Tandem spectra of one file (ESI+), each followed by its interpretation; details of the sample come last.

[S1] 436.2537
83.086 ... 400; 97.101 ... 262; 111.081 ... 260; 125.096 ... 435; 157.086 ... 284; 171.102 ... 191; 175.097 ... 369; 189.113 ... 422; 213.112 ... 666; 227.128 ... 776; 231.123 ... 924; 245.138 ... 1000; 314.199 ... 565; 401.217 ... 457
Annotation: Ion formula probably C20H38NO9+. Elutes at 3.8 min.
Annotated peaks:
  83.086 C6H11+
  97.101 C7H13+
  111.081 C7H11O+
  125.096 C8H13O+
  157.086 C8H13O3+
  171.102 C9H15O3+
  175.097 C8H15O4+
  189.113 C9H17O4+
  213.112 C11H17O4+
  227.128 C12H19O4+
  231.123 C11H19O5+
  245.138 C12H21O5+
  401.217 C20H33O8+ (H2O + NH3 lost)

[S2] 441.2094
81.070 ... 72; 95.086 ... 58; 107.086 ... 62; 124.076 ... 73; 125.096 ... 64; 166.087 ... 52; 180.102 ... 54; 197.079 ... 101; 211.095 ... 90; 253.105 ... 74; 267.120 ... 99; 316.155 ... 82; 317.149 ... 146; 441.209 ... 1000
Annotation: Likely formula C20H34O9 ([M+Na]+, ion C20H34NaO9+). A better scan would help confirm this. (p = 0.91). Elutes at 3.8 min.
Annotated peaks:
  81.070 C6H9+
  95.086 C7H11+
  107.086 C8H11+
  125.096 C8H13O+
  197.079 C8H14NaO4+
  211.095 C9H16NaO4+
  253.105 C11H18NaO5+
  267.120 C12H20NaO5+
  441.209 C20H34NaO9+ (precursor)

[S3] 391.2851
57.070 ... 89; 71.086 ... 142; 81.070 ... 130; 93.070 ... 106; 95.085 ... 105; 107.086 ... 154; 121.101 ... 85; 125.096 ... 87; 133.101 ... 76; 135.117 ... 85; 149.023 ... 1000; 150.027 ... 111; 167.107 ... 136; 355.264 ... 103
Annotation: Ion formula probably C24H39O4+. (p = 0.86). Elutes at 3.8 min.
Annotated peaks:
  57.070 C4H9+
  71.086 C5H11+
  81.070 C6H9+
  93.070 C7H9+
  95.085 C7H11+
  107.086 C8H11+
  121.101 C9H13+
  125.096 C8H13O+
  133.101 C10H13+
  135.117 C10H15+
  149.023 C8H5O3+
  167.107 C10H15O2+
  355.264 C24H35O2+ (2 H2O lost)

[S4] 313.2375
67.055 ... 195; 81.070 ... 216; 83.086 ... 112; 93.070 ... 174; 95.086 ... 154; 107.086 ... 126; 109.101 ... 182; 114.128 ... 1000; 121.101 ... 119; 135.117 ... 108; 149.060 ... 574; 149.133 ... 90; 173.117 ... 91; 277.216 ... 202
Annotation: Likely formula C18H32O4 ([M+H]+, ion C18H33O4+). (p = 0.74). Elutes at 3.9 min.
Annotated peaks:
  67.055 C5H7+
  81.070 C6H9+
  83.086 C6H11+
  93.070 C7H9+
  95.086 C7H11+
  107.086 C8H11+
  109.101 C8H13+
  121.101 C9H13+
  135.117 C10H15+
  149.060 C9H9O2+
  149.133 C11H17+
  173.117 C9H17O3+
  277.216 C18H29O2+ (2 H2O lost)

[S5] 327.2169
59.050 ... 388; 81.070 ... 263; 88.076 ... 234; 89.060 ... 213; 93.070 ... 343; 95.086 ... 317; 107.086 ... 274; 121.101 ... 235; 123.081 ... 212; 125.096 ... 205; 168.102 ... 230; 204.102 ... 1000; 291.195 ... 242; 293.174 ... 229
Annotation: Likely formula C18H30O5 ([M+H]+, ion C18H31O5+). (p = 0.88). Elutes at 3.9 min.
Annotated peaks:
  59.050 C3H7O+
  81.070 C6H9+
  93.070 C7H9+
  95.086 C7H11+
  107.086 C8H11+
  121.101 C9H13+
  123.081 C8H11O+
  125.096 C8H13O+
  291.195 C18H27O3+ (2 H2O lost)
  293.174 C17H25O4+ (CH6O lost)

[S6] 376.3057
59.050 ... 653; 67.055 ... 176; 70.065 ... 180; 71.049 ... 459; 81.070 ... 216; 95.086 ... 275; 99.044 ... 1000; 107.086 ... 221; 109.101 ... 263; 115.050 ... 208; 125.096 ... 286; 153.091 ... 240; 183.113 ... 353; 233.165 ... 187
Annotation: Likely formula C20H38O5 ([M+NH4]+, ion C20H42NO5+). (p = 0.78). Elutes at 3.9 min.
Annotated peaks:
  59.050 C3H7O+
  67.055 C5H7+
  71.049 C4H7O+
  81.070 C6H9+
  95.086 C7H11+
  99.044 C5H7O2+
  107.086 C8H11+
  109.101 C8H13+
  125.096 C8H13O+
  153.091 C9H13O2+

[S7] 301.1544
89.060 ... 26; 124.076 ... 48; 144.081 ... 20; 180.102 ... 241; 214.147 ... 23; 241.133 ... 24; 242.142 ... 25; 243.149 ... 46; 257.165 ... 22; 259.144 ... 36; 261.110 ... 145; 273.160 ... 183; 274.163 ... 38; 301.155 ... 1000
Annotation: Ion formula probably C17H21N2O3+. May be an in-source fragment. (p = 0.72). Elutes at 3.9 min.
Annotated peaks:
  124.076 C7H10NO+
  144.081 C10H10N+
  180.102 C10H14NO2+
  241.133 C15H17N2O+ (C2H4O2 lost)
  242.142 C15H18N2O+•
  243.149 C15H19N2O+ (C2H2O2 lost)
  257.165 C16H21N2O+ (CO2 lost)
  259.144 C15H19N2O2+ (C2H2O lost)
  273.160 C16H21N2O2+ (CO lost)
  301.155 C17H21N2O3+ (precursor)

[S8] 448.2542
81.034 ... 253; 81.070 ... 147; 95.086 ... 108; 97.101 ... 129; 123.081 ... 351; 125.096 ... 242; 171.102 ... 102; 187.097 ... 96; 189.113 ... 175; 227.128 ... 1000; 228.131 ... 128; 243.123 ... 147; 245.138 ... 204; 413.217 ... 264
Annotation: Ion formula probably C21H38NO9+. Elutes at 3.9 min.
Annotated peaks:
  81.034 C5H5O+
  81.070 C6H9+
  95.086 C7H11+
  97.101 C7H13+
  123.081 C8H11O+
  125.096 C8H13O+
  171.102 C9H15O3+
  187.097 C9H15O4+
  189.113 C9H17O4+
  227.128 C12H19O4+
  243.123 C12H19O5+
  245.138 C12H21O5+
  413.217 C21H33O8+ (H2O + NH3 lost)

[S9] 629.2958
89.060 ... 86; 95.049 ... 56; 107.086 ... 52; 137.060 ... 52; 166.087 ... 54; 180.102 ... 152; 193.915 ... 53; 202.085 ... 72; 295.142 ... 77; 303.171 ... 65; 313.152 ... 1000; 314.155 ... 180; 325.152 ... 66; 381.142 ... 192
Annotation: Ion formula probably C33H42N4NaO7+. Another ion of the same compound would help confirm this. (p = 0.67). Elutes at 3.9 min.
Annotated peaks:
  95.049 C6H7O+
  107.086 C8H11+
  137.060 C8H9O2+
  166.087 C9H12NO2+
  180.102 C10H14NO2+
  202.085 C10H13NNaO2+
  295.142 C16H20N2NaO2+
  303.171 C17H23N2O3+
  313.152 C16H22N2NaO3+
  325.152 C17H22N2NaO3+

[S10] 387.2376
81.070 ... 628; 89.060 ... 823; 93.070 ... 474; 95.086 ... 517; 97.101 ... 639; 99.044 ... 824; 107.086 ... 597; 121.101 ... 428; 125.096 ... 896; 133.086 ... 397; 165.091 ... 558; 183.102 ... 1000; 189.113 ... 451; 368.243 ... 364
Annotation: Ion formula C20H35O7+; adduct and structure open. A better scan would help confirm this. (p = 0.98). Elutes at 3.9 min.
Annotated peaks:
  81.070 C6H9+
  89.060 C4H9O2+
  93.070 C7H9+
  95.086 C7H11+
  97.101 C7H13+
  99.044 C5H7O2+
  107.086 C8H11+
  121.101 C9H13+
  125.096 C8H13O+
  133.086 C6H13O3+
  165.091 C10H13O2+
  183.102 C10H15O3+
  189.113 C9H17O4+

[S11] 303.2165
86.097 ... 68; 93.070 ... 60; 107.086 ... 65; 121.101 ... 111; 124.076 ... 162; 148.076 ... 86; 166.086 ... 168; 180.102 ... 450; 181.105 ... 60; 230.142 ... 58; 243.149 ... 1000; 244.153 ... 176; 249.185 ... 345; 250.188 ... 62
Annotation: Ion formula probably C16H31O5+. Some main peaks are unassigned, so the spectrum may be mixed. Elutes at 3.9 min.

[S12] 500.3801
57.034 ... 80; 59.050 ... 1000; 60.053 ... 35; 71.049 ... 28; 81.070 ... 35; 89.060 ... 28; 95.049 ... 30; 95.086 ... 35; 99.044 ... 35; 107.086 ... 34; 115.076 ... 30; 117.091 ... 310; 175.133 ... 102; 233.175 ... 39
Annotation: [M+NH4]+ of C24H50O9; best candidate, uncertain: PPG (8), CC(O)COC(C)COC(C)COC(C)COC(C)COC(C)COC(C)COC(C)CO. (p = 0.69). Elutes at 3.9 min.
Candidates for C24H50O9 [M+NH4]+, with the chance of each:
  PPG (8), CC(O)COC(C)COC(C)COC(C)COC(C)COC(C)COC(C)COC(C)CO 0.69
  CC(O)COC(C)COC(C)COC(C)COCC(C)OCC(C)OCC(C)OCC(C)O 0.06
  not listed 0.25
Annotated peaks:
  57.034 C3H5O+
  59.050 C3H7O+
  117.091 C6H13O2+
  175.133 C9H19O3+

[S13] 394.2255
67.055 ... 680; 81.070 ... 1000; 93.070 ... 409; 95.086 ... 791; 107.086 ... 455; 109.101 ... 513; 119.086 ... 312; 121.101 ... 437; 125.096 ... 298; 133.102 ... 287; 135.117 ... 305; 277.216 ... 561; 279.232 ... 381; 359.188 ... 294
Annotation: Likely formula C18H32O6S ([M+NH4]+, ion C18H36NO6S+). (p = 0.89). Elutes at 4.0 min.
Annotated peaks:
  67.055 C5H7+
  81.070 C6H9+
  93.070 C7H9+
  95.086 C7H11+
  107.086 C8H11+
  109.101 C8H13+
  119.086 C9H11+
  121.101 C9H13+
  125.096 C8H13O+
  133.102 C10H13+
  135.117 C10H15+

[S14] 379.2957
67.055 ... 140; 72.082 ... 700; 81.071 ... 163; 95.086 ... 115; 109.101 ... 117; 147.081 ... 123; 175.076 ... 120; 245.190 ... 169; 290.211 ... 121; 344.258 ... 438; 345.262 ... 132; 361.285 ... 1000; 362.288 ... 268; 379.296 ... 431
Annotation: Likely formula C22H38N2O3 ([M+H]+, ion C22H39N2O3+). (p = 0.86). Elutes at 4.0 min.
Annotated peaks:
  67.055 C5H7+
  72.082 C4H10N+
  81.071 C6H9+
  95.086 C7H11+
  109.101 C8H13+
  147.081 C10H11O+
  175.076 C11H11O2+
  245.190 C17H25O+
  290.211 C18H28NO2+ (C4H11NO lost)
  344.258 C22H34NO2+ (H2O + NH3 lost)
  361.285 C22H37N2O2+ (H2O lost)
  379.296 C22H39N2O3+ (precursor)

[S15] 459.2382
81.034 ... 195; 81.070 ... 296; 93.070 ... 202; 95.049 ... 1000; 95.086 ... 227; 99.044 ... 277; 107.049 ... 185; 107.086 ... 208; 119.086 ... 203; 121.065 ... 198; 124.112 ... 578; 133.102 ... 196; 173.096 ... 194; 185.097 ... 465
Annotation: Likely formula C26H34O7 ([M+H]+, ion C26H35O7+). (p = 0.86). Elutes at 4.0 min.
Annotated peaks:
  81.034 C5H5O+
  81.070 C6H9+
  93.070 C7H9+
  95.049 C6H7O+
  95.086 C7H11+
  99.044 C5H7O2+
  107.049 C7H7O+
  107.086 C8H11+
  119.086 C9H11+
  121.065 C8H9O+
  133.102 C10H13+
  173.096 C12H13O+
  185.097 C13H13O+

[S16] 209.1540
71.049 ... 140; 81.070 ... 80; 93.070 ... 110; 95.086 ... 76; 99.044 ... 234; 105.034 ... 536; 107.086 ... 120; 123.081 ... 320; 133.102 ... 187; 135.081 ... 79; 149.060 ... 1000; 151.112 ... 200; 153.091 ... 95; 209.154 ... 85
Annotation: Likely formula C13H20O2 ([M+H]+, ion C13H21O2+). (p = 0.85). Elutes at 4.0 min.
Candidates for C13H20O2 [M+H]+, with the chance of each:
  CC(=O)C=CC12OC1(C)CCCC2(C)C 0.06
  CC1=CC(=O)CC(C)(C)C1C=CC(C)O 0.06
  not listed 0.88
Annotated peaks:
  71.049 C4H7O+
  81.070 C6H9+
  93.070 C7H9+
  95.086 C7H11+
  99.044 C5H7O2+
  105.034 C7H5O+
  107.086 C8H11+
  123.081 C8H11O+ (C5H10O lost)
  133.102 C10H13+ (C3H8O2 lost)
  135.081 C9H11O+ (C4H10O lost)
  151.112 C10H15O+ (C3H6O lost)
  153.091 C9H13O2+ (C4H8 lost)
  209.154 C13H21O2+ (precursor)

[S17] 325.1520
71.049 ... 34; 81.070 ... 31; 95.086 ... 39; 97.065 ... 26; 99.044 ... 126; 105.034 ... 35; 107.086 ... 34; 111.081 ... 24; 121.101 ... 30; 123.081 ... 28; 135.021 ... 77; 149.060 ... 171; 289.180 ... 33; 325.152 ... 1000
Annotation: Likely formula C17H22N2O3 ([M+Na]+, ion C17H22N2NaO3+). Another ion of the same compound would help confirm this. (p = 0.90). Elutes at 4.0 min.
Annotated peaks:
  71.049 C4H7O+
  81.070 C6H9+
  95.086 C7H11+
  97.065 C6H9O+
  99.044 C5H7O2+
  105.034 C7H5O+
  107.086 C8H11+
  111.081 C7H11O+
  121.101 C9H13+
  123.081 C8H11O+
  149.060 C9H9O2+
  325.152 C17H22N2NaO3+ (precursor)

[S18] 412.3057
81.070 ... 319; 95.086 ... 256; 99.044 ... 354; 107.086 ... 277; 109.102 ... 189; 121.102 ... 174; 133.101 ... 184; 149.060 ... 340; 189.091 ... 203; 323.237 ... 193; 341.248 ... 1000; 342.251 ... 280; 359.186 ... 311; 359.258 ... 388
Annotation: Likely formula C23H38O5 ([M+NH4]+, ion C23H42NO5+). (p = 0.84). Elutes at 4.0 min.
Candidates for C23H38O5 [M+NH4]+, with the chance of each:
  Butaprost (free acid), CCCC1(C(O)CC=CC2C(O)CC(=O)C2CCCCCCC(=O)O)CCC1 0.35
  Gemeprost, CCCCC(C)(C)C(O)C=CC1C(O)CC(=O)C1CCCCC=CC(=O)OC 0.09
  CC(CCC(=O)O)C1CCC2C1C(O)CC1C2C(O)CC2CC(O)CCC21C 0.08
  CCCCC(O)(CC=CC1C(O)CC(O)C1CC=CCCCC(=O)O)C1CC1 0.05
  C#CCC(O)(CC=CC1C(O)CC(O)C1CCCCCCC(=O)O)CCCC 0.05
  not listed 0.38
Annotated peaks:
  81.070 C6H9+
  95.086 C7H11+
  99.044 C5H7O2+
  107.086 C8H11+
  109.102 C8H13+
  121.102 C9H13+
  133.101 C10H13+
  149.060 C9H9O2+
  189.091 C12H13O2+
  323.237 C23H31O+ (H11NO4 lost)
  341.248 C23H33O2+ (H9NO3 lost)
  359.258 C23H35O3+ (2 H2O + NH3 lost)

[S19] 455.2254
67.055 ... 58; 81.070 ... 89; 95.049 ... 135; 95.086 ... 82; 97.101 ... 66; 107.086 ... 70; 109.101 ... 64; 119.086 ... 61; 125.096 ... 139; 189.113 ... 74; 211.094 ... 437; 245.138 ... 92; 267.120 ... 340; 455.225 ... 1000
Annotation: Ion formula probably C21H36NaO9+. Elutes at 4.0 min.
Annotated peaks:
  67.055 C5H7+
  81.070 C6H9+
  95.049 C6H7O+
  95.086 C7H11+
  97.101 C7H13+
  107.086 C8H11+
  109.101 C8H13+
  119.086 C9H11+
  125.096 C8H13O+
  189.113 C9H17O4+
  211.094 C9H16NaO4+
  245.138 C12H21O5+
  267.120 C12H20NaO5+
  455.225 C21H36NaO9+ (precursor)

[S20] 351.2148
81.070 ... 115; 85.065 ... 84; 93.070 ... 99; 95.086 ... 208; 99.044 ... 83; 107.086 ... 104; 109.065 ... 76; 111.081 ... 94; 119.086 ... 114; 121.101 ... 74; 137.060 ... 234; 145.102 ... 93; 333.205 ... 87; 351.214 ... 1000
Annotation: Ion formula probably C18H32NaO5+. Another ion of the same compound would help confirm this. (p = 0.60). Elutes at 4.0 min.
Annotated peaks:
  81.070 C6H9+
  85.065 C5H9O+
  93.070 C7H9+
  95.086 C7H11+
  99.044 C5H7O2+
  107.086 C8H11+
  109.065 C7H9O+
  111.081 C7H11O+
  119.086 C9H11+
  121.101 C9H13+
  137.060 C8H9O2+
  145.102 C11H13+
  333.205 C18H30NaO4+ (H2O lost)
  351.214 C18H32NaO5+ (precursor)

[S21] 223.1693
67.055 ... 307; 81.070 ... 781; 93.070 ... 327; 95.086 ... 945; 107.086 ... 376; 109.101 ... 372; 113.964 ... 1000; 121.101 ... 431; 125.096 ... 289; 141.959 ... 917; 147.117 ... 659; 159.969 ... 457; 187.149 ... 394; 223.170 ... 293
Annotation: Ion formula C14H23O2+; adduct and structure open. (p = 1.00). Elutes at 4.0 min.
Annotated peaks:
  67.055 C5H7+
  81.070 C6H9+
  93.070 C7H9+
  95.086 C7H11+
  107.086 C8H11+
  109.101 C8H13+
  121.101 C9H13+
  125.096 C8H13O+ (C6H10O lost)
  147.117 C11H15+ (C3H8O2 lost)
  187.149 C14H19+ (2 H2O lost)
  223.170 C14H23O2+ (precursor)

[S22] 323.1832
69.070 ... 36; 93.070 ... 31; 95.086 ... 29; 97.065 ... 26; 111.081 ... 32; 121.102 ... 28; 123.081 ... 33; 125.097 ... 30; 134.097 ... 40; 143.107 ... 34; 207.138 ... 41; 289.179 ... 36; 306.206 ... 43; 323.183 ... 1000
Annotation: Likely formula C16H28O5 ([M+Na]+, ion C16H28NaO5+). Another ion of the same compound would help confirm this. (p = 0.89). Elutes at 4.0 min.
Annotated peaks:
  69.070 C5H9+
  93.070 C7H9+
  95.086 C7H11+
  97.065 C6H9O+
  111.081 C7H11O+
  121.102 C9H13+
  123.081 C8H11O+
  125.097 C8H13O+
  143.107 C8H15O2+
  207.138 C13H19O2+
  323.183 C16H28NaO5+ (precursor)

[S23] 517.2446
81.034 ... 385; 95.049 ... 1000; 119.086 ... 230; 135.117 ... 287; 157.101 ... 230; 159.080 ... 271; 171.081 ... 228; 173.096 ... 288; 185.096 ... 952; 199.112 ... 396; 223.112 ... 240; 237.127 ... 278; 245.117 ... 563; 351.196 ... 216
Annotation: Likely formula C28H36O9 ([M+H]+, ion C28H37O9+). (p = 0.80). Elutes at 4.1 min.
Annotated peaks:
  81.034 C5H5O+
  95.049 C6H7O+
  119.086 C9H11+
  135.117 C10H15+
  157.101 C12H13+
  159.080 C11H11O+
  171.081 C12H11O+
  173.096 C12H13O+
  185.096 C13H13O+
  199.112 C14H15O+
  223.112 C16H15O+
  237.127 C17H17O+
  245.117 C15H17O3+
  351.196 C23H27O3+

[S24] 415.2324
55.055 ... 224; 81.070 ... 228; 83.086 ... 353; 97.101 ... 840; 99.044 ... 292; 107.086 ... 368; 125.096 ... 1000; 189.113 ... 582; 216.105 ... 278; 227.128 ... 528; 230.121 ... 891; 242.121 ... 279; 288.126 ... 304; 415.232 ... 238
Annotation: Ion formula C21H35O8+; adduct and structure open. A better scan would help confirm this. (p = 0.92). Elutes at 4.1 min.
Annotated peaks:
  55.055 C4H7+
  81.070 C6H9+
  83.086 C6H11+
  97.101 C7H13+
  99.044 C5H7O2+
  107.086 C8H11+
  125.096 C8H13O+
  189.113 C9H17O4+
  227.128 C12H19O4+
  415.232 C21H35O8+ (precursor)

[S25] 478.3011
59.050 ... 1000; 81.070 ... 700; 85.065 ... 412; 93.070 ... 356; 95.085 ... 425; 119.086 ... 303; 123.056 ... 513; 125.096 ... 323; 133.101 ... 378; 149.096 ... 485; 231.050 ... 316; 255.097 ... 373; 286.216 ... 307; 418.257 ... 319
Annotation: Ion formula probably C23H44NO9+. A better scan would help confirm this. (p = 0.86). Elutes at 4.1 min.
Annotated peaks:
  59.050 C3H7O+
  81.070 C6H9+
  85.065 C5H9O+
  93.070 C7H9+
  95.085 C7H11+
  119.086 C9H11+
  125.096 C8H13O+
  133.101 C10H13+
  149.096 C10H13O+
  231.050 C9H11O7+

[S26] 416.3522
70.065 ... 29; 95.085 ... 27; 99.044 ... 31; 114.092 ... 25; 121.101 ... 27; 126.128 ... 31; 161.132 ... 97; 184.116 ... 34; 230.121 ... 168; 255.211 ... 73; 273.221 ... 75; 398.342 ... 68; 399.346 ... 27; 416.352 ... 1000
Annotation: [M+H]+ of C27H45NO2; best candidate, uncertain: Tomatidine, CC1CCC2(NC1)OC1CC3C4CCC5CC(O)CCC5(C)C4CCC3(C)C1C2C. (p = 0.67). Elutes at 4.1 min.
Candidates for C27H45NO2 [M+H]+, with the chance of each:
  Tomatidine, CC1CCC2(NC1)OC1CC3C4CCC5CC(O)CCC5(C)C4CCC3(C)C1C2C 0.67
  CC1=C(CCC(C)CN)OC2CC3C4CCC5CC(O)CCC5(C)C4CCC3(C)C12 0.04
  COC1CCC2C(CCC3C2CCC2(C)C3CC3OC4(CCC(C)CN4)C(C)C32)C1 0.03
  not listed 0.26
Annotated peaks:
  70.065 C4H8N+
  95.085 C7H11+
  99.044 C5H7O2+
  114.092 C6H12NO+
  121.101 C9H13+
  126.128 C8H16N+
  161.132 C12H17+
  255.211 C19H27+
  273.221 C19H29O+
  398.342 C27H44NO+ (H2O lost)
  416.352 C27H46NO2+ (precursor)

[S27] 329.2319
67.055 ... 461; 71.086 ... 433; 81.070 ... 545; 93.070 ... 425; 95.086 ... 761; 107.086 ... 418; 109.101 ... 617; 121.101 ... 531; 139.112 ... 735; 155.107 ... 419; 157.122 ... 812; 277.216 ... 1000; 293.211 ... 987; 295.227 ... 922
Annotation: Likely formula C18H32O5 ([M+H]+, ion C18H33O5+). (p = 0.81). Elutes at 4.1 min.
Annotated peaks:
  67.055 C5H7+
  71.086 C5H11+
  81.070 C6H9+
  93.070 C7H9+
  95.086 C7H11+
  107.086 C8H11+
  109.101 C8H13+
  121.101 C9H13+
  139.112 C9H15O+
  155.107 C9H15O2+
  157.122 C9H17O2+
  293.211 C18H29O3+ (2 H2O lost)

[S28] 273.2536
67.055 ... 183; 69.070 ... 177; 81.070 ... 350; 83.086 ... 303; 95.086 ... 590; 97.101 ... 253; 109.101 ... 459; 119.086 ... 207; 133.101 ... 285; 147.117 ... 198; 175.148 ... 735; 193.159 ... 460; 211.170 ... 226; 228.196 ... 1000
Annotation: Ion formula probably C15H33N2O2+. The call may need more than this one scan. (p = 0.76). Elutes at 4.1 min.
Annotated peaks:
  67.055 C5H7+
  69.070 C5H9+
  81.070 C6H9+
  83.086 C6H11+
  95.086 C7H11+
  97.101 C7H13+
  109.101 C8H13+
  119.086 C9H11+
  133.101 C10H13+
  147.117 C11H15+
  228.196 C13H26NO2+ (C2H7N lost)

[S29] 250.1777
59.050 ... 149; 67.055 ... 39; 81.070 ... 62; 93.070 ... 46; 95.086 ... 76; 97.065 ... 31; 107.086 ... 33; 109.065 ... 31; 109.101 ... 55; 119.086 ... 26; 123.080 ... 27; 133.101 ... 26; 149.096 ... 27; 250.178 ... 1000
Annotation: Tentatively 13-aminotridec-8-enoic acid, NCCCCC=CCCCCCCC(=O)O or a related isomer (C13H25NO2, [M+Na]+). Another ion of the same compound would help confirm this. (p = 0.61). Elutes at 4.1 min.
Annotated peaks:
  59.050 C3H7O+
  67.055 C5H7+
  81.070 C6H9+
  93.070 C7H9+
  95.086 C7H11+
  97.065 C6H9O+
  107.086 C8H11+
  109.065 C7H9O+
  109.101 C8H13+
  119.086 C9H11+
  123.080 C8H11O+
  133.101 C10H13+
  149.096 C10H13O+
  250.178 C13H25NNaO2+ (precursor)

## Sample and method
Species: Homo sapiens
Mass spectrometer: Q Exactive
Study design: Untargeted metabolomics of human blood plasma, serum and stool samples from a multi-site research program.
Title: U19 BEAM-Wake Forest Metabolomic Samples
Tags: Serum, Plasma, Fecal
Accession: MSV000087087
